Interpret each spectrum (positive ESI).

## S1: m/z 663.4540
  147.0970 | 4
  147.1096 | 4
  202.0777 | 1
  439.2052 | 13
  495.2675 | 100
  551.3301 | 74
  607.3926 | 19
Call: The ion is C42H64O4P+. A better scan would help confirm this. RT 13.5 min.

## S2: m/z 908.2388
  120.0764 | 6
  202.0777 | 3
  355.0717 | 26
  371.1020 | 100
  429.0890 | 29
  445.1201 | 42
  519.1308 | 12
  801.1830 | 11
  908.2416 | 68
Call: Reads as siloxane background ion. RT 13.6 min.

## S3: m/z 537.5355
  175.9732 | 1
  212.0349 | 1
  226.7451 | 1
  281.2954 | 32 C18H37N2+
  282.2795 | 100 C18H36NO+
  298.6764 | 1
  299.3063 | 44
  299.3449 | 2
  315.0470 | 1
  537.5355 | 3 C34H69N2O2+ (precursor)
Call: [M+H]+ of C34H68N2O2; probably N-[2-(hexadecanoylamino)ethyl]hexadecanamide, CCCCCCCCCCCCCCCC(=O)NCCNC(=O)CCCCCCCCCCCCCCC or a near isomer. Likely class: Fatty Acyls. RT 13.5 min.
Ranked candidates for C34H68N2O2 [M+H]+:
- N-[2-(hexadecanoylamino)ethyl]hexadecanamide, CCCCCCCCCCCCCCCC(=O)NCCNC(=O)CCCCCCCCCCCCCCC: 0.73
- 2-hexyl-N-[2-(2-hexyldecanoylamino)ethyl]decanamide, CCCCCCCCC(CCCCCC)C(=O)NCCNC(=O)C(CCCCCC)CCCCCCCC: 0.04
- something else: 0.23

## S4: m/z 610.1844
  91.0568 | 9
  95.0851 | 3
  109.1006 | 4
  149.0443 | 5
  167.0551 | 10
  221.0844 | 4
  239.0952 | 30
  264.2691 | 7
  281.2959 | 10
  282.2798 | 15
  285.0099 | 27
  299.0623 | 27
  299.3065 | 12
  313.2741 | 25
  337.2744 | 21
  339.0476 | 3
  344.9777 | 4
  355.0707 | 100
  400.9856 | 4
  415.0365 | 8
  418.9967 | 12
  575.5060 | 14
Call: Reads as siloxane background ion. RT 13.6 min.

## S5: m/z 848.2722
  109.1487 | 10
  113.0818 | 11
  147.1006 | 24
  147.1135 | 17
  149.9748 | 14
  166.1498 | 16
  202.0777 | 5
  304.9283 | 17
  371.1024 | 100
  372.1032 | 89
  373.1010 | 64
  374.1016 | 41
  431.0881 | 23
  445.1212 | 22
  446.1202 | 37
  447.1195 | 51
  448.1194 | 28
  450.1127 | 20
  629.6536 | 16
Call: Reads as siloxane background ion. A better scan would help confirm this. RT 13.7 min.

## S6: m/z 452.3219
  107.9344 | 10
  145.1225 | 27 C8H17O2+
  147.1043 | 11
  163.1331 | 17 C8H19O3+
  202.0777 | 3
  217.1084 | 19 C13H15NO2+•
  239.1486 | 41 C10H23O6+
  255.1603 | 17
  273.1698 | 30
  317.1963 | 100
  406.9408 | 10
  435.2957 | 63 C22H43O8+
  452.3224 | 38 C22H46NO8+ (precursor)
Call: Best ion formula, uncertain: C22H46NO8+. RT 13.6 min.

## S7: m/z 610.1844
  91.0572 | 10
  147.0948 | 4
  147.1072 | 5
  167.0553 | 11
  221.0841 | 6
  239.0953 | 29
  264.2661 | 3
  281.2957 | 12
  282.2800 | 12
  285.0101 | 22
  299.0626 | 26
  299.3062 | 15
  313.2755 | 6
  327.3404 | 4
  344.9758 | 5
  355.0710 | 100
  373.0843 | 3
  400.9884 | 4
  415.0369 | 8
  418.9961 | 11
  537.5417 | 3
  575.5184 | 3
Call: Reads as siloxane background ion. RT 13.7 min.

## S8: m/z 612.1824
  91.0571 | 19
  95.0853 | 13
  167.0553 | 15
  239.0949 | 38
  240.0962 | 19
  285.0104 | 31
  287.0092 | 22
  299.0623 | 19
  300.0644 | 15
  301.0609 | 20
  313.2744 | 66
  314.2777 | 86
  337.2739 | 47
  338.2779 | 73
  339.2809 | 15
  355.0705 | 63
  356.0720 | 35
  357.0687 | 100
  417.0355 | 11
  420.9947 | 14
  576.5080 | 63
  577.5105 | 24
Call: Small ions: 95.0853 C7H11+. RT 13.5 min.

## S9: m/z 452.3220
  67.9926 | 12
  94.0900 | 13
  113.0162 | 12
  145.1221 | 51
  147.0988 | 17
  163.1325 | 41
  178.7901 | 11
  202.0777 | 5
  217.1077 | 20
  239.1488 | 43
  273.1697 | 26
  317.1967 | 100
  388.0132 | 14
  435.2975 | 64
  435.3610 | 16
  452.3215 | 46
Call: Small ions: 163.1325 C8H19O3+, 145.1221 C8H17O2+. RT 13.5 min.

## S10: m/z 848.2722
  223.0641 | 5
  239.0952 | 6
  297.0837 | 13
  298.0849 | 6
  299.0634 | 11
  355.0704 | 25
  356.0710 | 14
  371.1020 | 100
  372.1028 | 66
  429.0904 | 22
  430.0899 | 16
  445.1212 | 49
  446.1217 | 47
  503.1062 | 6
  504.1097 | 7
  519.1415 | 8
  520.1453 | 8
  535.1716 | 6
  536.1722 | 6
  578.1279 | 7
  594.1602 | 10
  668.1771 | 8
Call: Reads as siloxane background ion. A better scan would help confirm this. RT 13.7 min.

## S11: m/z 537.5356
  80.9475 | 1
  147.1104 | 2
  151.9758 | 2
  281.2952 | 38 C18H37N2+
  282.2793 | 100 C18H36NO+
  299.3060 | 47 C18H39N2O+
  372.6575 | 1
  461.5326 | 2
  509.8980 | 1
  537.5399 | 2 C34H69N2O2+ (precursor)
Call: [M+H]+ of C34H68N2O2; probably N-[2-(hexadecanoylamino)ethyl]hexadecanamide, CCCCCCCCCCCCCCCC(=O)NCCNC(=O)CCCCCCCCCCCCCCC or a near isomer. RT 13.7 min.
Ranked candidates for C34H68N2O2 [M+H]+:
- N-[2-(hexadecanoylamino)ethyl]hexadecanamide, CCCCCCCCCCCCCCCC(=O)NCCNC(=O)CCCCCCCCCCCCCCC: 0.73
- 2-hexyl-N-[2-(2-hexyldecanoylamino)ethyl]decanamide, CCCCCCCCC(CCCCCC)C(=O)NCCNC(=O)C(CCCCCC)CCCCCCCC: 0.04
- something else: 0.23

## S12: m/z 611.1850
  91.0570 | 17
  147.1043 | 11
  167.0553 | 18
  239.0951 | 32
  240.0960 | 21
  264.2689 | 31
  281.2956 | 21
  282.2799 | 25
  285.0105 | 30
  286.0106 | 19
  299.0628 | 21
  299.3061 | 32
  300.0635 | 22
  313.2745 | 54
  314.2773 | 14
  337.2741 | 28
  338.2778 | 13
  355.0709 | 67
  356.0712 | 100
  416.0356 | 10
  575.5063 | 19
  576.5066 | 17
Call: No confident match or formula. RT 13.6 min.

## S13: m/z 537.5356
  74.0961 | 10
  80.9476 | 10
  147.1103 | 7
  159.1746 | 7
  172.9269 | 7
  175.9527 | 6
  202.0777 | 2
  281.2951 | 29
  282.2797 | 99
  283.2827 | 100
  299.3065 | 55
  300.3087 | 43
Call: The ion is C34H69N2O2+. RT 13.5 min.

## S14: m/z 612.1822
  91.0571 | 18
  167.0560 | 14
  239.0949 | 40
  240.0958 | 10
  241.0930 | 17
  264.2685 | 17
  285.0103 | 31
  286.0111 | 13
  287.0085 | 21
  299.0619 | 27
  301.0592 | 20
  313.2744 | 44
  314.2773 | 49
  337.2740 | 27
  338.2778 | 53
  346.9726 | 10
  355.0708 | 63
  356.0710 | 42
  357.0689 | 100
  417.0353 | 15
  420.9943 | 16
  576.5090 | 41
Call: Small ions: 167.0560 C6H7N4O2+. RT 13.6 min.

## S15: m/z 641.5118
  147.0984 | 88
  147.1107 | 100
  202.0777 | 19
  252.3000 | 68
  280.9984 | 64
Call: The ion is C39H70NaO5+. This ion alone may not settle the call. Much of the strong signal is not assigned to this ion. RT 13.7 min.

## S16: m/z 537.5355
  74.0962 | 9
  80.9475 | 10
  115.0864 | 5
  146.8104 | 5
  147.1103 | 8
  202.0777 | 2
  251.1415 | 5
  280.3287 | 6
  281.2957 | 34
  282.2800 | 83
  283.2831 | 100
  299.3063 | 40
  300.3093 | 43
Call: The ion is C34H69N2O2+. RT 13.6 min.

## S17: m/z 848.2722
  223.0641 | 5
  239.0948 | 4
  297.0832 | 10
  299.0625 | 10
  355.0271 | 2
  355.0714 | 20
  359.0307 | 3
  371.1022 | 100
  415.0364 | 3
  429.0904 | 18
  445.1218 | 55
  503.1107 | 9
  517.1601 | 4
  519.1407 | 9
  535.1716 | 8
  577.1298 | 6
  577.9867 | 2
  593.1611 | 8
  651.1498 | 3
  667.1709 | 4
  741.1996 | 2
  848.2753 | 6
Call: Reads as siloxane background ion. A better scan would help confirm this. RT 13.6 min.

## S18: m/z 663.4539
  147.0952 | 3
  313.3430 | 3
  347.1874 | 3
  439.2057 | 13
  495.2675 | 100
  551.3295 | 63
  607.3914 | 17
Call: The ion is C42H64O4P+. A better scan would help confirm this. RT 13.6 min.

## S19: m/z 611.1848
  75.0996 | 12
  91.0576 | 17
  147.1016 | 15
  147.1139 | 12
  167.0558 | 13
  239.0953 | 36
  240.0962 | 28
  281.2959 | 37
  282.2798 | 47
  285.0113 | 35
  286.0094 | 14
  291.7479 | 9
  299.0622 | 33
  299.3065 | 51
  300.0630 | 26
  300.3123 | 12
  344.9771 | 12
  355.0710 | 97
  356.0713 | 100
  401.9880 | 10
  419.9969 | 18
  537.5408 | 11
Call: Small ions: 167.0558 C6H7N4O2+, 147.1016 C7H15O3+. RT 13.7 min.

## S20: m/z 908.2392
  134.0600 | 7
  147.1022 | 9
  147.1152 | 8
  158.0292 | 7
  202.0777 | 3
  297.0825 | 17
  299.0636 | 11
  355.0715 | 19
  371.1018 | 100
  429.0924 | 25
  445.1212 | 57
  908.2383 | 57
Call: Reads as siloxane background ion. RT 13.5 min.

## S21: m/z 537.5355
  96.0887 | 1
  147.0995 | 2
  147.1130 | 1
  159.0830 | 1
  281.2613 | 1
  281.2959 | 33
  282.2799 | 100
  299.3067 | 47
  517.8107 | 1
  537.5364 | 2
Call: The ion is C34H69N2O2+. RT 13.6 min.

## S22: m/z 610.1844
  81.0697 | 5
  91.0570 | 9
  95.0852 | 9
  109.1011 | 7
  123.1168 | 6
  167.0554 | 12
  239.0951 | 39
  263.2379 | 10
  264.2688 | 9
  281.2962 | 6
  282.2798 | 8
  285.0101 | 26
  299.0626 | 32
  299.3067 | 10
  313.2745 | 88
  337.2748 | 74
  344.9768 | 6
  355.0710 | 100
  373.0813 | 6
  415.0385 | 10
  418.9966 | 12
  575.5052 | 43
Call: Reads as siloxane background ion. A better scan would help confirm this. RT 13.5 min.

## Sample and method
Instrument: Orbitrap ID-X
Run type: pooled QC
Method: reverse phase, positive mode, MS/MS without DDA, Orbitrap ID-X
Dataset: Komagataella phaffii lipids RP IDX
Keywords: yeast, RP, lipids
Accession: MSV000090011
